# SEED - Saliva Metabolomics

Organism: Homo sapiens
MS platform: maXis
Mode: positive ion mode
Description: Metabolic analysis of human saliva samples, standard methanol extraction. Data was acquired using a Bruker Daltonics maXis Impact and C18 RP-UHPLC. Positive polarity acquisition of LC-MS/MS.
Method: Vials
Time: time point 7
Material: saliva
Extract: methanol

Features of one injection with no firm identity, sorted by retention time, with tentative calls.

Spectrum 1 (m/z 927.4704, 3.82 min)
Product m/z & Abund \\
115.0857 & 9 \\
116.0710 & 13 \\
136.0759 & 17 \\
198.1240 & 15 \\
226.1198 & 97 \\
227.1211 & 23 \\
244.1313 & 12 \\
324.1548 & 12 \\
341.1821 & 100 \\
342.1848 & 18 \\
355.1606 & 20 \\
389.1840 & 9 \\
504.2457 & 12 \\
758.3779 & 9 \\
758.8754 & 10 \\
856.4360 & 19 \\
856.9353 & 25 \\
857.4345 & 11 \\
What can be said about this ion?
By mass alone: 116.0710 C5H10NO2+.

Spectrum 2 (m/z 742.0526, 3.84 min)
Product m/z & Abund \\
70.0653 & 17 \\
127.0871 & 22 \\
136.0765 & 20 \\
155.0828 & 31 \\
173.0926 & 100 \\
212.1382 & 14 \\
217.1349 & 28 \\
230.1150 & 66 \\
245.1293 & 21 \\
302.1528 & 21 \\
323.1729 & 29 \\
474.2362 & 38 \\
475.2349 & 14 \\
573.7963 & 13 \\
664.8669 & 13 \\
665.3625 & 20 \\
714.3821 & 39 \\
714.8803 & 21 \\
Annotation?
By mass alone: 70.0653 C4H8N+.

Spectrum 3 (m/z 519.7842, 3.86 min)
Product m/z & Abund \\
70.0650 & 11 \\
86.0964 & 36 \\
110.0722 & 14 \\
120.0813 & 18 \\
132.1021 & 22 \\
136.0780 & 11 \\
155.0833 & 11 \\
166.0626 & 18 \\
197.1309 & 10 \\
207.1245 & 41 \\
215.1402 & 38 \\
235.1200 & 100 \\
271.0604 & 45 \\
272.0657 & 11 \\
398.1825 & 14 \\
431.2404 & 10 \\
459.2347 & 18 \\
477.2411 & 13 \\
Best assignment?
By mass alone: 120.0813 C8H10N+, 86.0964 C5H12N+, 70.0650 C4H8N+.

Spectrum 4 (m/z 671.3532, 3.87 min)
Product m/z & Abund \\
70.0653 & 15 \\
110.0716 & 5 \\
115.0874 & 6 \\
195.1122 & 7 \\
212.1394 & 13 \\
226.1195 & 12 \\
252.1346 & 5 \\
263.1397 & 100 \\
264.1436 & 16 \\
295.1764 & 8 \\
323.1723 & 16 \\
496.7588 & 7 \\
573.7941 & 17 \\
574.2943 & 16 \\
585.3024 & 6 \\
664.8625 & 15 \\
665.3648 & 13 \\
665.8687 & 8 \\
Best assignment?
By mass alone: 115.0874 C5H11N2O+, 70.0653 C4H8N+.

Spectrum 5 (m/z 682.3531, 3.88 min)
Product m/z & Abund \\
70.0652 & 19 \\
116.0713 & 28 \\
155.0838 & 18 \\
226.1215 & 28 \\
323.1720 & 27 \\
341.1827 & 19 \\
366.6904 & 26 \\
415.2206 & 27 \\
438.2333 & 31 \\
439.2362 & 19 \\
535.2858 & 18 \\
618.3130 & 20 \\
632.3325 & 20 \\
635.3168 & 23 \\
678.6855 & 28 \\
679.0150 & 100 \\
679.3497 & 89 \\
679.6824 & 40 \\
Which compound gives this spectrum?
By mass alone: 116.0713 C5H10NO2+, 70.0652 C4H8N+.

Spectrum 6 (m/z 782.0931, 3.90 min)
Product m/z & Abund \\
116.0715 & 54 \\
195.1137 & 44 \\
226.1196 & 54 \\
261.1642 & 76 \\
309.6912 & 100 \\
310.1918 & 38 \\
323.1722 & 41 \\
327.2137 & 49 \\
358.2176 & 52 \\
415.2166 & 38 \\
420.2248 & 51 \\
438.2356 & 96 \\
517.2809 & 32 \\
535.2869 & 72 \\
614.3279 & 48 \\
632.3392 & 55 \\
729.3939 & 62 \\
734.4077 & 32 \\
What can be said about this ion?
By mass alone: 116.0715 C5H10NO2+.

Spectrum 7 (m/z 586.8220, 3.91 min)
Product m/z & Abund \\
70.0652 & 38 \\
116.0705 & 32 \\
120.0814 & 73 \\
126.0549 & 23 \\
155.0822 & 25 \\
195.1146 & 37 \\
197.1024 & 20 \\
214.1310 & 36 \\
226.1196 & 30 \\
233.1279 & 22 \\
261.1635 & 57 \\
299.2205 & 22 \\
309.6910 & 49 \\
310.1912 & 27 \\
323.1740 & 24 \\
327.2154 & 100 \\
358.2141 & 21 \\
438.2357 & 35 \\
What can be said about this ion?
By mass alone: 120.0814 C8H10N+, 116.0705 C5H10NO2+, 70.0652 C4H8N+.

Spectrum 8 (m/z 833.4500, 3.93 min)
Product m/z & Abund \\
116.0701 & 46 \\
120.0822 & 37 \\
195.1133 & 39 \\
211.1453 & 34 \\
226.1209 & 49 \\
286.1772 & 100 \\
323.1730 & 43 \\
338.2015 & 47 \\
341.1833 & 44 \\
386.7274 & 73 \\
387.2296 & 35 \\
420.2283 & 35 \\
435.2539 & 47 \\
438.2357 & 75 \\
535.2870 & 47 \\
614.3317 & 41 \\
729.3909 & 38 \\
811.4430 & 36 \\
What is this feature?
By mass alone: 120.0822 C8H10N+, 116.0701 C5H10NO2+.

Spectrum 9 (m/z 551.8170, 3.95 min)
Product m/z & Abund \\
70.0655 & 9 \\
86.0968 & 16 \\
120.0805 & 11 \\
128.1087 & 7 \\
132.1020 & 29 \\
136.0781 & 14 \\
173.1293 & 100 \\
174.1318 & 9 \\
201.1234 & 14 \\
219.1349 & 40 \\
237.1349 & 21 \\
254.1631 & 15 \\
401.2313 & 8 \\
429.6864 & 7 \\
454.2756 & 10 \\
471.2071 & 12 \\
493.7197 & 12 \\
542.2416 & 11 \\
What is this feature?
By mass alone: 86.0968 C5H12N+, 70.0655 C4H8N+.

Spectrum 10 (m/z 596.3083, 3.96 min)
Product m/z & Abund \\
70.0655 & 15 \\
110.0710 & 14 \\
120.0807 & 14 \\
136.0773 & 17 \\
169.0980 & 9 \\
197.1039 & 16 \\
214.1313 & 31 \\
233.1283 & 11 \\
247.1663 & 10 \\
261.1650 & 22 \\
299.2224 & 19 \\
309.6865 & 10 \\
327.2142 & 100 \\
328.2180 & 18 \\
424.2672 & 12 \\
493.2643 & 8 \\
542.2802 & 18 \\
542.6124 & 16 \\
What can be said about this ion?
By mass alone: 136.0773 C8H10NO+, 120.0807 C8H10N+, 70.0655 C4H8N+.

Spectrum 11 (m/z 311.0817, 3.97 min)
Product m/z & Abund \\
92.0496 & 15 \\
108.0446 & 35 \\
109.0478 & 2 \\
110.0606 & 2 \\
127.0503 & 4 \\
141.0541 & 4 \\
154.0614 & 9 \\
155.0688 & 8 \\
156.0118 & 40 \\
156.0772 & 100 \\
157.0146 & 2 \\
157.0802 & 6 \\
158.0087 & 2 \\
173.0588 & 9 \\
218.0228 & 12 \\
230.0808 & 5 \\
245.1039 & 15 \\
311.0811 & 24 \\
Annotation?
[M+H]+ of C12H14N4O4S, probably Sulfadimethoxine, COc1cc(NS(=O)(=O)c2ccc(N)cc2)nc(OC)n1.
Peak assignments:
- 92.0496 C6H6N+
- 108.0446 C6H6NO+
- 154.0614 C6H8N3O2+ loss of C6H7NO2S
- 156.0118 C6H6NO2S+ loss of C6H9N3O2
- 156.0772 C6H10N3O2+ loss of C6H5NO2S
- 218.0228 C6H8N3O4S+ loss of C6H7N
- 245.1039 C12H13N4O2+ loss of H2O2S
- 311.0811 precursor
Candidates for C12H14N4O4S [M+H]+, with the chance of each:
- Sulfadimethoxine, COc1cc(NS(=O)(=O)c2ccc(N)cc2)nc(OC)n1: 79%
- sulphamoprine, COc1cc(OC)nc(NS(=O)(=O)c2ccc(N)cc2)n1: 9%
- Sulfadoxine, COc1ncnc(NS(=O)(=O)c2ccc(N)cc2)c1OC: 5%
- something else: 7%

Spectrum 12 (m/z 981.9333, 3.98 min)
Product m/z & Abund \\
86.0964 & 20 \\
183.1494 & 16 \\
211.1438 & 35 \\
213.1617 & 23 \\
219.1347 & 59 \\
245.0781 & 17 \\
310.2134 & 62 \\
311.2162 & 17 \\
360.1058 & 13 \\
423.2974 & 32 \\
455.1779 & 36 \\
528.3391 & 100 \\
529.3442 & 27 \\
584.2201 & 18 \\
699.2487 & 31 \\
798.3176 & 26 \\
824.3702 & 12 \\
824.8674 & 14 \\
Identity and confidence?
By mass alone: 86.0964 C5H12N+.

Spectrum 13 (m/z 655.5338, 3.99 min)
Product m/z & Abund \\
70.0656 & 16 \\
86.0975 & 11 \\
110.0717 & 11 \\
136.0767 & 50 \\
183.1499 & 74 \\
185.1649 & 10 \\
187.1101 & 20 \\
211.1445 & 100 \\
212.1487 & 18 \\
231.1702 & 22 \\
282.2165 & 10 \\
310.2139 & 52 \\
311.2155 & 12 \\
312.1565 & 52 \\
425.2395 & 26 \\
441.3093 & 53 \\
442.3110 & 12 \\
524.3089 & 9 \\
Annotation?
By mass alone: 136.0767 C8H10NO+, 86.0975 C5H12N+, 70.0656 C4H8N+.

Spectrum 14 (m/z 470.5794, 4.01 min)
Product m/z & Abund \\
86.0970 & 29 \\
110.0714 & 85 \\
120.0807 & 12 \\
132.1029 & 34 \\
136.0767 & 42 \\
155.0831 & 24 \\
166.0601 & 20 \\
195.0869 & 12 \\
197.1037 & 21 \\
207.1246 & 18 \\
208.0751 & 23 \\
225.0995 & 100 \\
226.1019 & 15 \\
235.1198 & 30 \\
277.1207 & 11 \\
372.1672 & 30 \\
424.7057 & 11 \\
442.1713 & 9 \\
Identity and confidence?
By mass alone: 136.0767 C8H10NO+, 132.1029 C6H14NO2+, 120.0807 C8H10N+, 86.0970 C5H12N+.

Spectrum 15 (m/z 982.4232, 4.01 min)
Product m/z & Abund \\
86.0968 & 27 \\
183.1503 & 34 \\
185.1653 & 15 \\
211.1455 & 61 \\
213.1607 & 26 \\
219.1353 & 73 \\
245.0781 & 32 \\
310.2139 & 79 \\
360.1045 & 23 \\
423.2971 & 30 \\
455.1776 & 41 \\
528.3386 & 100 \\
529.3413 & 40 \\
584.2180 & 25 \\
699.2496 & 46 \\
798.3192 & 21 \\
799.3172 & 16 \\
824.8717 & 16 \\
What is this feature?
By mass alone: 86.0968 C5H12N+.

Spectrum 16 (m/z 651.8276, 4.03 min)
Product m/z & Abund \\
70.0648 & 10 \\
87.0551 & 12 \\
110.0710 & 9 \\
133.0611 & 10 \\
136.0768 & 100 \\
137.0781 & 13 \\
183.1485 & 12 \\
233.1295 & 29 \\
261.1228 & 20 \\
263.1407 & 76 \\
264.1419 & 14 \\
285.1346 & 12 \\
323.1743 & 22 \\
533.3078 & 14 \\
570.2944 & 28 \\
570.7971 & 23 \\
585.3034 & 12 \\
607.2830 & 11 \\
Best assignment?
By mass alone: 136.0768 C8H10NO+, 87.0551 C3H7N2O+, 70.0648 C4H8N+.

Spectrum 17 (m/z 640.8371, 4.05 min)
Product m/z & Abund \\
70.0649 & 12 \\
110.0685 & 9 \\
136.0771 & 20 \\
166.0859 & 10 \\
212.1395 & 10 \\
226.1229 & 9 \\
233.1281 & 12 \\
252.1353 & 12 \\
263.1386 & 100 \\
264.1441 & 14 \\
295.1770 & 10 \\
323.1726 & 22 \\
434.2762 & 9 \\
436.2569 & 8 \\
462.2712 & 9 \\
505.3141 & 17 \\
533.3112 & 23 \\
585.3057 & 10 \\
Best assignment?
By mass alone: 136.0771 C8H10NO+, 70.0649 C4H8N+.

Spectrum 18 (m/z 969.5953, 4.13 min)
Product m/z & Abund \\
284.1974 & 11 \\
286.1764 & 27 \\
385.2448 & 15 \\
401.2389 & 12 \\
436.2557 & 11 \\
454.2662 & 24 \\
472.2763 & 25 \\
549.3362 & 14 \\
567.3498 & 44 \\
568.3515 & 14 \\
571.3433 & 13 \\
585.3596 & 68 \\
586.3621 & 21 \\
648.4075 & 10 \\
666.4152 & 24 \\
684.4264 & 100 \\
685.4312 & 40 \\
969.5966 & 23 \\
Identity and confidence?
Tentative composition C45H81N10O13+.
Peak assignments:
- 284.1974 C14H26N3O3+
- 969.5966 precursor

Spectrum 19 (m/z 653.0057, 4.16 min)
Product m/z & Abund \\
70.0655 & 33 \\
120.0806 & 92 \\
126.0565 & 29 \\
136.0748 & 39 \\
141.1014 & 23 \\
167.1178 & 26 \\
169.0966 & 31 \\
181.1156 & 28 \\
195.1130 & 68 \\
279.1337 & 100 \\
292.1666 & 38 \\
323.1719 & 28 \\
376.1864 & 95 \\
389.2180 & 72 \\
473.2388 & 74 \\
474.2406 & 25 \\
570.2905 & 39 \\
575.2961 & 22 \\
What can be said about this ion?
By mass alone: 126.0565 C6H8NO2+, 120.0806 C8H10N+, 70.0655 C4H8N+.

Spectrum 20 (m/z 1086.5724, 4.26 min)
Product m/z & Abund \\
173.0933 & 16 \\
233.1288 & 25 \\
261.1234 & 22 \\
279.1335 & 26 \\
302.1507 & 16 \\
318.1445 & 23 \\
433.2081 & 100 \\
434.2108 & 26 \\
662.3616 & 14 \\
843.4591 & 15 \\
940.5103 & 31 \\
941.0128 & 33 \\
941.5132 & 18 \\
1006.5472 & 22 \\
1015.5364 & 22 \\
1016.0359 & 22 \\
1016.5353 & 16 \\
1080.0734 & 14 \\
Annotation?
Mass differences fit C6H10O4 to 940.5103.

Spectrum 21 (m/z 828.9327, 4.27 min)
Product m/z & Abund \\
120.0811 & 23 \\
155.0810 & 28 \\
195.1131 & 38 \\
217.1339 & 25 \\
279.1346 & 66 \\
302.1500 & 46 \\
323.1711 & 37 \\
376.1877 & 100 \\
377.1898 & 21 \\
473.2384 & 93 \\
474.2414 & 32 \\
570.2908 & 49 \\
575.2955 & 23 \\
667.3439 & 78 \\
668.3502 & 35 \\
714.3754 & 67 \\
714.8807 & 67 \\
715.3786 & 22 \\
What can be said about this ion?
By mass alone: 120.0811 C8H10N+.

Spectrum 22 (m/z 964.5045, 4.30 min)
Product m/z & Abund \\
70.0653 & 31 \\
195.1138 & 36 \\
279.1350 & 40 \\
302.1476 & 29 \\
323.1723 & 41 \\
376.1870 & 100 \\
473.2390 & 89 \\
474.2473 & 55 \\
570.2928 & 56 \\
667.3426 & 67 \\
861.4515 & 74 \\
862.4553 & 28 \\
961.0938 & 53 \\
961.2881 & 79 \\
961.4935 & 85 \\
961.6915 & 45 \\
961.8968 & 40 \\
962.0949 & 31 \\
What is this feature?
By mass alone: 70.0653 C4H8N+.

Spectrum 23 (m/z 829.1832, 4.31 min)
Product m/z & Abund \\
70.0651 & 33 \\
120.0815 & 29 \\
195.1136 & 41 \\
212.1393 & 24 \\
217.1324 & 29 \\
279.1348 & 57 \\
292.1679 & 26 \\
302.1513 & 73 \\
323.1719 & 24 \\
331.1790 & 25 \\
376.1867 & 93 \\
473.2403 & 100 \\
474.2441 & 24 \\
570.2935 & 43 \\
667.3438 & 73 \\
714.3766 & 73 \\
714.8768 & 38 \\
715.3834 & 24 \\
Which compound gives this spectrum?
By mass alone: 120.0815 C8H10N+, 70.0651 C4H8N+.

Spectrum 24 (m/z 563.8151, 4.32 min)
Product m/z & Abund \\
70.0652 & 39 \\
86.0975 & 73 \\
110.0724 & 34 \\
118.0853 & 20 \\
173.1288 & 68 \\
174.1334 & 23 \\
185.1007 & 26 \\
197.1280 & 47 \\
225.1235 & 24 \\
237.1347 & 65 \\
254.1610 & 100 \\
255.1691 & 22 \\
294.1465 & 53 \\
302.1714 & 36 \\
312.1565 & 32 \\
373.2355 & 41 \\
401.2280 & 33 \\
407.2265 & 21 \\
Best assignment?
By mass alone: 86.0975 C5H12N+, 70.0652 C4H8N+.

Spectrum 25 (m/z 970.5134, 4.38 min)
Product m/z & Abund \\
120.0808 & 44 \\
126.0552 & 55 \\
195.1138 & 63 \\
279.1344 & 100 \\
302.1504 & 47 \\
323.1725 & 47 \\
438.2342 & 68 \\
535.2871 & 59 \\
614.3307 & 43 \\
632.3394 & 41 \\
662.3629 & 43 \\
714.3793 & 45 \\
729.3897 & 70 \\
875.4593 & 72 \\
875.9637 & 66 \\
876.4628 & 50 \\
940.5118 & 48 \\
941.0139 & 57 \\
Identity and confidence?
By mass alone: 120.0808 C8H10N+.
